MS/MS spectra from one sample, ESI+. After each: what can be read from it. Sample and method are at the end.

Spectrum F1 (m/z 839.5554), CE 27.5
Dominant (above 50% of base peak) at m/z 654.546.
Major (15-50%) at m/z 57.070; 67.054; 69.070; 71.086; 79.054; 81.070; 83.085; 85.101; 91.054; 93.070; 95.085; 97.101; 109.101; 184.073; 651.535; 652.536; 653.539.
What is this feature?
By mass alone: 109.101 C8H13+, 97.101 C7H13+, 95.085 C7H11+, 93.070 C7H9+, 91.054 C7H7+, 85.101 C6H13+, 83.085 C6H11+, 81.070 C6H9+, 79.054 C6H7+, 71.086 C5H11+, 69.070 C5H9+, 67.054 C5H7+, 57.070 C4H9+. Formula: undetermined. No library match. It comes off at 16.8 min.

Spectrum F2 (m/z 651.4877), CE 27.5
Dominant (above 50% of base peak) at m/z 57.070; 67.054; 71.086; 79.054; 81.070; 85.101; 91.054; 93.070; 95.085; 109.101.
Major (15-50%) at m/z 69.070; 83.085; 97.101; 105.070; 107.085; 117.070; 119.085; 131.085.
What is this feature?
By mass alone: 131.085 C10H11+, 119.085 C9H11+, 117.070 C9H9+, 109.101 C8H13+, 107.085 C8H11+, 105.070 C8H9+, 97.101 C7H13+, 95.085 C7H11+, 93.070 C7H9+, 91.054 C7H7+, 85.101 C6H13+, 83.085 C6H11+, 81.070 C6H9+, 79.054 C6H7+, 71.086 C5H11+, 69.070 C5H9+, 67.054 C5H7+, 57.070 C4H9+. Formula: undetermined. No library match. The spectrum may be mixed. It comes off at 16.6 min.

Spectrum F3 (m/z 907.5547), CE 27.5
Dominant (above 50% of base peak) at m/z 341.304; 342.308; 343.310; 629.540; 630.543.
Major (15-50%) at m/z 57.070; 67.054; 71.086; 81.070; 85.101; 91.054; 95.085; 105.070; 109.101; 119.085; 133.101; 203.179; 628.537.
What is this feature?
By mass alone: 133.101 C10H13+, 119.085 C9H11+, 109.101 C8H13+, 105.070 C8H9+, 95.085 C7H11+, 91.054 C7H7+, 85.101 C6H13+, 81.070 C6H9+, 71.086 C5H11+, 67.054 C5H7+, 57.070 C4H9+. Formula: undetermined. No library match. The spectrum may be mixed. It comes off at 16.8 min.

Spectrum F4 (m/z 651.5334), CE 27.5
Dominant (above 50% of base peak) at m/z 57.070 [C4H9+]; 67.054 [C5H7+]; 71.086 [C5H11+]; 79.054 [C6H7+]; 81.070 [C6H9+]; 85.101 [C6H13+]; 91.054 [C7H7+]; 93.070 [C7H9+]; 95.085 [C7H11+]; 109.101 [C8H13+].
Major (15-50%) at m/z 83.085 [C6H11+]; 97.101 [C7H13+]; 105.070 [C8H9+]; 117.070 [C9H9+]; 119.085 [C9H11+]; 131.085 [C10H11+]; 145.101 [C11H13+]; 651.533 [precursor].
Best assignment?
Ion formula probably C43H71O4+. It comes off at 16.7 min.

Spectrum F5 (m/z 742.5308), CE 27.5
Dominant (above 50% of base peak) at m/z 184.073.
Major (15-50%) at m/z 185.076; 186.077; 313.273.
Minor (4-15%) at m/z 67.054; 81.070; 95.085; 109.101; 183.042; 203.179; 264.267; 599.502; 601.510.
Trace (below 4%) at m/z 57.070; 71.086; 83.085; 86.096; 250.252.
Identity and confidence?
By mass alone: 109.101 C8H13+, 95.085 C7H11+, 81.070 C6H9+. Formula: undetermined. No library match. It comes off at 16.7 min.

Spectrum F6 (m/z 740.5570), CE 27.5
Dominant (above 50% of base peak) at m/z 184.073.
Major (15-50%) at m/z 185.076.
Minor (4-15%) at m/z 186.077; 599.502 [C39H67O4+].
Trace (below 4%) at m/z 86.096.
Annotation?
Likely the lipid PC O-34:4 (C42H78NO7P, [M+H]+). The spectrum may be mixed. It comes off at 16.6 min.

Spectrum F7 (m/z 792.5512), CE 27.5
Dominant (above 50% of base peak) at m/z 184.073.
Minor (4-15%) at m/z 72.081 [C4H10N+]; 170.057; 339.288 [C21H39O3+]; 623.501.
Trace (below 4%) at m/z 86.096; 95.085; 185.077; 337.272.
Annotation?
Ion formula probably C43H80NNaO8P+. Another ion of the same compound would help confirm this. The spectrum may be mixed. It comes off at 16.6 min.

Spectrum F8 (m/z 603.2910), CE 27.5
Dominant (above 50% of base peak) at m/z 67.054 [C5H7+]; 69.070 [C5H9+]; 81.070 [C6H9+]; 83.085 [C6H11+]; 95.085 [C7H11+]; 97.101 [C7H13+]; 109.101 [C8H13+]; 121.101 [C9H13+]; 135.117 [C10H15+].
Major (15-50%) at m/z 55.055 [C4H7+]; 57.070 [C4H9+]; 93.070 [C7H9+]; 107.085 [C8H11+]; 111.117 [C8H15+]; 123.117 [C9H15+]; 149.132 [C11H17+]; 155.010 [C3H8O5P+]; 265.252 [C18H33O+].
Which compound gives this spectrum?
Likely the lipid LPI 20:4 (C29H49O12P, [M+H-H2O]+). This scan alone may not settle the call. The spectrum may be mixed. It comes off at 16.7 min.

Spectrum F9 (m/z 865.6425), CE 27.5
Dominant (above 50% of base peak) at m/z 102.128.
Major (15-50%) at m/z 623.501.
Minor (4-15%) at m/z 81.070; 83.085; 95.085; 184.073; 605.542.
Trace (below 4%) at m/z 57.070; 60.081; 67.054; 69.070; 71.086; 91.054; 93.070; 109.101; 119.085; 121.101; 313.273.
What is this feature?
By mass alone: 102.128 C6H16N+, 95.085 C7H11+. Formula: undetermined. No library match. It comes off at 16.9 min.

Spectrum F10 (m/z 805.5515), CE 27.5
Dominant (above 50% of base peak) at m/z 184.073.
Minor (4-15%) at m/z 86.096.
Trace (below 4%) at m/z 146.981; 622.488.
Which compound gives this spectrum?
A weak lead: PC 38:7, C46H78NO8P, [M+H]+. The selected precursor is its M+1 isotope peak. It comes off at 16.6 min.

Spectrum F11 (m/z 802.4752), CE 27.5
Dominant (above 50% of base peak) at m/z 184.073.
Major (15-50%) at m/z 367.194.
Minor (4-15%) at m/z 179.982 [C2H8KNO4P+].
Trace (below 4%) at m/z 86.096; 136.940.
Annotation?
Ion formula probably C43H74KNO8P+. Another ion of the same compound would help confirm this. It comes off at 16.9 min.

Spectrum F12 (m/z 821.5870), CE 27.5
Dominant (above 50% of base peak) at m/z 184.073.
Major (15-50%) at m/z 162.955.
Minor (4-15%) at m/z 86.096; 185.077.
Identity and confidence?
Ion formula probably C47H83NO8P+. The spectrum may be mixed. It comes off at 16.6 min.

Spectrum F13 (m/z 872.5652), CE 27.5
Dominant (above 50% of base peak) at m/z 313.273 [C19H37O3+]; 599.502 [C39H67O4+].
Major (15-50%) at m/z 71.086 [C5H11+]; 81.070 [C6H9+]; 95.085 [C7H11+]; 158.081 [C7H12NO3+]; 184.073; 220.037 [C7H11NO5P+].
Minor (4-15%) at m/z 57.070 [C4H9+]; 69.070 [C5H9+]; 79.054 [C6H7+]; 83.085 [C6H11+]; 85.101 [C6H13+]; 97.101 [C7H13+]; 109.101 [C8H13+]; 119.085 [C9H11+]; 176.092 [C7H14NO4+]; 203.178 [C15H23+].
What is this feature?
Likely formula C46H82NO12P ([M+H]+, ion C46H83NO12P+). It comes off at 16.8 min.

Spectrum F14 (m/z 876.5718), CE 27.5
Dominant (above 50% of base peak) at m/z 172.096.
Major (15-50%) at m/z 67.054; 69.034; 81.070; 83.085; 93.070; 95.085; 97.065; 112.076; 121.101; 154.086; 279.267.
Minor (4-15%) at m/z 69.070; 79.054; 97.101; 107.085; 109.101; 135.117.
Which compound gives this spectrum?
By mass alone: 172.096 C8H14NO3+, 154.086 C8H12NO2+, 135.117 C10H15+, 121.101 C9H13+, 112.076 C6H10NO+, 109.101 C8H13+, 107.085 C8H11+, 97.101 C7H13+, 97.065 C6H9O+, 95.085 C7H11+, 93.070 C7H9+, 83.085 C6H11+, 81.070 C6H9+, 79.054 C6H7+, 69.070 C5H9+, 69.034 C4H5O+, 67.054 C5H7+. Formula: undetermined. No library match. It comes off at 16.9 min.

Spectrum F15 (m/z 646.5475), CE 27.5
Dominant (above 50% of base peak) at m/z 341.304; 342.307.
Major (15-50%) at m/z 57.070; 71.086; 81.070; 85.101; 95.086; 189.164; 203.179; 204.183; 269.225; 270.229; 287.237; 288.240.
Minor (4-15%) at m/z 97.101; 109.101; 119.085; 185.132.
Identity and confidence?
Composition C41H73O5+; not identified further. The selected precursor is its M+1 isotope peak. It comes off at 16.7 min.

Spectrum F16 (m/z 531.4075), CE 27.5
Dominant (above 50% of base peak) at m/z 105.000 [C3H5O2S+].
Major (15-50%) at m/z 57.070 [C4H9+]; 71.086 [C5H11+]; 73.028 [C3H5O2+]; 85.101 [C6H13+].
Minor (4-15%) at m/z 69.070 [C5H9+]; 97.101 [C7H13+]; 99.117 [C7H15+]; 111.116 [C8H15+]; 123.011 [C3H7O3S+].
Trace (below 4%) at m/z 77.005; 83.085; 345.209.
What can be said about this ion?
Likely CCCCCCCCCCCCOC(=O)CCSCCC(=O)OCCCCCCC(O)CCCCC or a close isomer (C30H58O5S, [M+H]+). It comes off at 16.9 min.
Chance of each structure for C30H58O5S [M+H]+: Didodecyl 3,3'-sulphinylbispropionate, CCCCCCCCCCCCOC(=O)CC[S+]([O-])CCC(=O)OCCCCCCCCCCCC, p=0.30; CCCCCCCCCCCCOC(=O)CCSCCC(=O)OCCCCCCC(O)CCCCC, p=0.05; CCCCCCCCCCCCOC(=O)CCSCC(O)C(=O)OCCCCCCCCCCCC, p=0.04; CC(C)CCCCCCCCCOC(=O)CC[S+]([O-])CCC(=O)OCCCCCCCCCC(C)C (in silico), p=0.03; CCCCCCCCCCCCOC(=O)CCSCCC(=O)OCCCCCCCCCCCCO (in silico), p=0.03; other, p=0.55

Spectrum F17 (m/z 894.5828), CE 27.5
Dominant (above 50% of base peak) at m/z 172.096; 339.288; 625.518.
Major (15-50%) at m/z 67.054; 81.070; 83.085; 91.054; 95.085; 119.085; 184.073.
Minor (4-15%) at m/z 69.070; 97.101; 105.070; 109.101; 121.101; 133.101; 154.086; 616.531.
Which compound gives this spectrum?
By mass alone: 172.096 C8H14NO3+, 154.086 C8H12NO2+, 133.101 C10H13+, 121.101 C9H13+, 119.085 C9H11+, 109.101 C8H13+, 105.070 C8H9+, 97.101 C7H13+, 95.085 C7H11+, 91.054 C7H7+, 83.085 C6H11+, 81.070 C6H9+, 69.070 C5H9+, 67.054 C5H7+. Formula: undetermined. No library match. It comes off at 16.6 min.

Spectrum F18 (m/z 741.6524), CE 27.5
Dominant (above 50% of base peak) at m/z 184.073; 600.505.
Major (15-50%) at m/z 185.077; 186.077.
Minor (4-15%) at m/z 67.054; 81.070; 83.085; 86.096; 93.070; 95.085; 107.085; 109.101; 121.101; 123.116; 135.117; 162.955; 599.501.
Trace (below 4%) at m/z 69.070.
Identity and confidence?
By mass alone: 123.116 C9H15+, 121.101 C9H13+, 109.101 C8H13+, 95.085 C7H11+, 93.070 C7H9+, 86.096 C5H12N+, 83.085 C6H11+, 81.070 C6H9+, 67.054 C5H7+. Formula: undetermined. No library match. The spectrum may be mixed. It comes off at 16.6 min.

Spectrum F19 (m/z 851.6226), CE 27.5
Dominant (above 50% of base peak) at m/z 88.112 [C5H14N+]; 184.073; 623.501; 652.538.
Major (15-50%) at m/z 57.070 [C4H9+]; 67.054 [C5H7+]; 71.086 [C5H11+]; 79.054 [C6H7+]; 81.070 [C6H9+]; 83.085 [C6H11+]; 85.101 [C6H13+]; 86.060 [C4H8NO+]; 91.054 [C7H7+]; 93.070 [C7H9+]; 95.085 [C7H11+]; 102.055 [C4H8NO2+]; 109.101 [C8H13+]; 651.535 [C43H71O4+].
What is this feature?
Ion formula probably C48H88N2O8P+. Another ion of the same compound would help confirm this. The spectrum may be mixed. It comes off at 16.8 min.

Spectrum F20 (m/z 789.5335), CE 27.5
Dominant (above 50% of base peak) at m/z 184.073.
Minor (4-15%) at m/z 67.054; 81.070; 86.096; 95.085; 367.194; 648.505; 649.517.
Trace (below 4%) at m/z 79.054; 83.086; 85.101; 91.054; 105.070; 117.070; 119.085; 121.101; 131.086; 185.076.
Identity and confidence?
By mass alone: 95.085 C7H11+, 86.096 C5H12N+, 81.070 C6H9+, 67.054 C5H7+. Formula: undetermined. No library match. It comes off at 16.6 min.

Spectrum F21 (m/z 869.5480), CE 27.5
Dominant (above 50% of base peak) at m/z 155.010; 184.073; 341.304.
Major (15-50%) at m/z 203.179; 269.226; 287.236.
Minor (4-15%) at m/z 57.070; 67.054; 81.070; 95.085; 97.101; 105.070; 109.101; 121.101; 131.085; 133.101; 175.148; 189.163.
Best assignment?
By mass alone: 133.101 C10H13+, 121.101 C9H13+, 109.101 C8H13+, 97.101 C7H13+, 95.085 C7H11+, 81.070 C6H9+, 67.054 C5H7+, 57.070 C4H9+. Formula: undetermined. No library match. It comes off at 16.8 min.

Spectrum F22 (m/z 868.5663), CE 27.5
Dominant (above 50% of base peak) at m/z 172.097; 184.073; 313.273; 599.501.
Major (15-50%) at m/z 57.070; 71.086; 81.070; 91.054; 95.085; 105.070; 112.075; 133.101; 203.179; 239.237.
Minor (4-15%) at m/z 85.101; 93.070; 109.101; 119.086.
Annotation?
By mass alone: 172.097 C8H14NO3+, 133.101 C10H13+, 119.086 C9H11+, 112.075 C6H10NO+, 109.101 C8H13+, 105.070 C8H9+, 95.085 C7H11+, 93.070 C7H9+, 91.054 C7H7+, 85.101 C6H13+, 81.070 C6H9+, 71.086 C5H11+, 57.070 C4H9+. Formula: undetermined. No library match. It comes off at 16.6 min.

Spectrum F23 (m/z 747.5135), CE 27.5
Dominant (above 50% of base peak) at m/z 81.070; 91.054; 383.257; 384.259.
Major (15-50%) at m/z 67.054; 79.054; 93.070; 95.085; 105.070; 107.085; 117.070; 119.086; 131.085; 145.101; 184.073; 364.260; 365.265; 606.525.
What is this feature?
Ion formula probably C43H73NO7P+. The selected precursor is its M+1 isotope peak. It comes off at 16.7 min.

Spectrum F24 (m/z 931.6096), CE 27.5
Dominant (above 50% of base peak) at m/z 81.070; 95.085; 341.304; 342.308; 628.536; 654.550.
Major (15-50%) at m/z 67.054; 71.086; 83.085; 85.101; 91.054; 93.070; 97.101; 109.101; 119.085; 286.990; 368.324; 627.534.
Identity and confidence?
Ion formula probably C49H89NO13P+. The selected precursor is its M+1 isotope peak. It comes off at 16.7 min.

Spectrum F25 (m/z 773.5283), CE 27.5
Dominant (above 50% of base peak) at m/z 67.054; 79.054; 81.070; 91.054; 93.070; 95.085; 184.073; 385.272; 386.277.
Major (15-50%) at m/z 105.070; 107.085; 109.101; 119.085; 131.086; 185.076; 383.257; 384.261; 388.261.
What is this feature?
By mass alone: 131.086 C10H11+, 119.085 C9H11+, 109.101 C8H13+, 107.085 C8H11+, 105.070 C8H9+, 95.085 C7H11+, 93.070 C7H9+, 91.054 C7H7+, 81.070 C6H9+, 79.054 C6H7+, 67.054 C5H7+. Formula: undetermined. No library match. It comes off at 16.9 min.

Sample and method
Acquired on: Thermo Q Exactive Orbitrap
Run type: pooled QC
Method: positive mode
Sample: genotype: CHCHD10 S55L Het; sample source: Heart; treatment: Control Diet; material: Heart
Project: Effect of high fat diet on heart lipidome in CHCHD10 mutant mice
